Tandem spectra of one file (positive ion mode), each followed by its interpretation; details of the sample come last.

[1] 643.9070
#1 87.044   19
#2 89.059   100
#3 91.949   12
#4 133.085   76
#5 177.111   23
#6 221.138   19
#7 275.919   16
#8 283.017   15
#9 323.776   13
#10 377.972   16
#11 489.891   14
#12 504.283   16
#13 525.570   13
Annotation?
Unassigned. The spectrum may be mixed. RT = 5.7 min Collision energy 35.

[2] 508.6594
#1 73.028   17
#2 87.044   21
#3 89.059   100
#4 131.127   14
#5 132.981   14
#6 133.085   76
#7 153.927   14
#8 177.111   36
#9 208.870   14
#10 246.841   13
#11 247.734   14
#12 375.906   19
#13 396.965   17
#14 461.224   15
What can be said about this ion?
No annotation. The spectrum may be mixed. RT = 5.7 min Collision energy 35.

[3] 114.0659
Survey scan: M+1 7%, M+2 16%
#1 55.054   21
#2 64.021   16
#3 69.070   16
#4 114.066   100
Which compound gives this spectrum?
Ion formula probably C4H8N3O+. RT = 5.7 min Collision energy 35.

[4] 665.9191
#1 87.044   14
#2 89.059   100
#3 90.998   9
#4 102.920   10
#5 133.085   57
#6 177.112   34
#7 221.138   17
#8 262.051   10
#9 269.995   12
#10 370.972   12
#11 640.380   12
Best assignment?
Unknown. The spectrum may be mixed. RT = 5.7 min Collision energy 35.

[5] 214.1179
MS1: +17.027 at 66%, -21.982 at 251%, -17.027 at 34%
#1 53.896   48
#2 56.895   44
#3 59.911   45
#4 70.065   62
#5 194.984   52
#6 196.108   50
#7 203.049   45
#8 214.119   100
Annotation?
Ion formula probably C9H16N3O3+. RT = 5.7 min Collision energy 35.

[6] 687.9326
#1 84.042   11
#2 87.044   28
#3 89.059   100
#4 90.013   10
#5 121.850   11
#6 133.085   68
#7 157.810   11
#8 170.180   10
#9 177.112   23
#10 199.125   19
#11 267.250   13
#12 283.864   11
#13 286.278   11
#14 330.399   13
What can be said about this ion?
Unassigned. The spectrum may be mixed. RT = 5.7 min Collision energy 35.

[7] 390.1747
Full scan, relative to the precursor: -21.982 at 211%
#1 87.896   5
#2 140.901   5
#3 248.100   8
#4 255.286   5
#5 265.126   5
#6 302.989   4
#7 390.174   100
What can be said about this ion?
Ion formula probably C16H25N5NaO5+. Another ion of the same compound would help confirm this. RT = 5.7 min Collision energy 35.

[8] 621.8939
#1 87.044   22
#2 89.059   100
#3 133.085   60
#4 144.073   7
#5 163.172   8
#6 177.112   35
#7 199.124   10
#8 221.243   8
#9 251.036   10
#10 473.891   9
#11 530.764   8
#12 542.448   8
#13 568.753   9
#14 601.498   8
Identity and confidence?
No annotation. The spectrum may be mixed. RT = 5.7 min Collision energy 35.

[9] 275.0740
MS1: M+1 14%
#1 109.101   6
#2 122.941   6
#3 141.985   7
#4 159.027   100 C5H4N4NaO+ (loss of C5H8O3)
#5 165.199   6
#6 180.919   6
#7 187.108   6
Which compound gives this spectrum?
Tentatively Deoxyinosine, O=c1[nH]cnc2c1ncn2C1CC(O)C(CO)O1 (C10H12N4O4, [M+Na]+). RT = 5.7 min Collision energy 35.
Structure candidates for C10H12N4O4 [M+Na]+, most likely first: Deoxyinosine, O=c1[nH]cnc2c1ncn2C1CC(O)C(CO)O1, p=61%; not listed, p=39%

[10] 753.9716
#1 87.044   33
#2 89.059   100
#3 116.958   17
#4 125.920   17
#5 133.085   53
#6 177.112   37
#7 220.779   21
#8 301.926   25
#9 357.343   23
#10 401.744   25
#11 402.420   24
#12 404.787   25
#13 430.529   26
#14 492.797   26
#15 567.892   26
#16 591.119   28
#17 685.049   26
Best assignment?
No confident match or formula. The spectrum may be mixed. RT = 5.7 min Collision energy 35.

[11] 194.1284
#1 58.065   13 C3H8N+ (loss of C7H8N2O)
#2 70.065   34 C4H8N+ (loss of C6H8N2O)
#3 97.076   40 C5H9N2+ (loss of C5H7NO)
#4 107.049   42 C7H7O+ (loss of C3H9N3)
#5 107.096   6
#6 122.952   6
#7 135.044   76
#8 194.128   100 C10H16N3O+ precursor
Identity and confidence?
The ion is C10H16N3O+. The spectrum may be mixed. RT = 5.7 min Collision energy 35.

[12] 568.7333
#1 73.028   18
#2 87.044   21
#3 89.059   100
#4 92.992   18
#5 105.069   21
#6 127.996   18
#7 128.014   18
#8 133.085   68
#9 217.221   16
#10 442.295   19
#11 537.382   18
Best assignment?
Unknown. The spectrum may be mixed. RT = 5.7 min Collision energy 35.

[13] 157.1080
#1 70.065   100 C4H8N+ (loss of C2H5N3O)
#2 101.093   3
#3 112.086   23 C5H10N3+ (loss of CH3NO)
#4 157.108   6 C6H13N4O+ precursor
Annotation?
The ion is C6H13N4O+. RT = 5.7 min Collision energy 35.
Structure candidates, most likely first: Arginine, NC(N)=NCCCC(N)C(=O)O as [M+H-H2O]+, p=30%; N-(1-carbamimidoylpyrrolidin-2-yl)formamide, N=C(N)N1CCCC1NC=O as [M+H]+, p=4%; not listed, p=66%

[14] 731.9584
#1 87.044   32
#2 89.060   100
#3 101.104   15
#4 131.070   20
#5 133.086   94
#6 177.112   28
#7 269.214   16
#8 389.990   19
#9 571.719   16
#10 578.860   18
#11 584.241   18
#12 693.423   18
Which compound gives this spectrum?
Not annotated. The spectrum may be mixed. RT = 5.8 min Collision energy 35.

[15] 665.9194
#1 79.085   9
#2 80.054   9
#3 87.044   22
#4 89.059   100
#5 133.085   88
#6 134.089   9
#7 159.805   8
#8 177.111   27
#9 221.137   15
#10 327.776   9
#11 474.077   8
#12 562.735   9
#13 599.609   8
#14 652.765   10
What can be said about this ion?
Unassigned. The spectrum may be mixed. RT = 5.8 min Collision energy 35.

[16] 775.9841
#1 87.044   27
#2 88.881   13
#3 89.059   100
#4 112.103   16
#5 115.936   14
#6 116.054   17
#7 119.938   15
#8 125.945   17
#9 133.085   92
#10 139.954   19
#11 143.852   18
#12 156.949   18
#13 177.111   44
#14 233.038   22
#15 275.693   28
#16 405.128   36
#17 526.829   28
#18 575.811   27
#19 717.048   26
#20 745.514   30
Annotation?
Unassigned. The spectrum may be mixed. RT = 5.8 min Collision energy 35.

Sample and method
Species: Homo sapiens
Acquired on: Obitrap ID-X Tribrid
Sample metadata: clinical group: deceased body donor; material: tibial bone; method: HILIC, positive ESI, metabolomics; time: 2-10 days (fresh, pre-placement); decomposition stage: Fresh
Dataset: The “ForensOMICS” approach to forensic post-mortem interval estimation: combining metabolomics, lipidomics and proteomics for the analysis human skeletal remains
